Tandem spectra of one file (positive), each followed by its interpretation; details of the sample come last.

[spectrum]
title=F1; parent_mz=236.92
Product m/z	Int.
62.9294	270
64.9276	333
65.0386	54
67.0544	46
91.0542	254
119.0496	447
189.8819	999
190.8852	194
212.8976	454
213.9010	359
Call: Reads as inorganic or metal-containing ion. Estimated probability 0.80. RT = 4.2 min

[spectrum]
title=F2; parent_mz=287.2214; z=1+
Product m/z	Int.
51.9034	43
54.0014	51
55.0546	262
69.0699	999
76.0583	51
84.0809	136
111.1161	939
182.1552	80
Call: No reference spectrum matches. No formula scored well. Low-mass fragments fit 84.0809 C5H10N+, 69.0699 C5H9+, 55.0546 C4H7+. RT = 4.2 min

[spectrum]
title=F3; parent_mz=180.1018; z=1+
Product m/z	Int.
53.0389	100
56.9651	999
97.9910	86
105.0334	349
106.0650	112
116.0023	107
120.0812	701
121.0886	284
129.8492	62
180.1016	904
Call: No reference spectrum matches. No formula scored well. Low-mass fragments fit 120.0812 C8H10N+, 106.0650 C7H8N+, 53.0389 C4H5+. Possible markers: 120.0812 (phenylalanine immonium). RT = 4.2 min

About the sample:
Organism or sample type: Homo sapiens
Mass spectrometer: Q Exactive
Study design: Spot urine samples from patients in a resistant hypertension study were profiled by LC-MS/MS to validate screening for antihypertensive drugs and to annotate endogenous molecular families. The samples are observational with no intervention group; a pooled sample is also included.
Run details: clinical group: resistant hypertension patients; extract: chloroform/methanol/water (1:3:1); material: urine; method: pHILIC, Q Exactive, positive mode MS/MS; smoking: NonSmoker
Project: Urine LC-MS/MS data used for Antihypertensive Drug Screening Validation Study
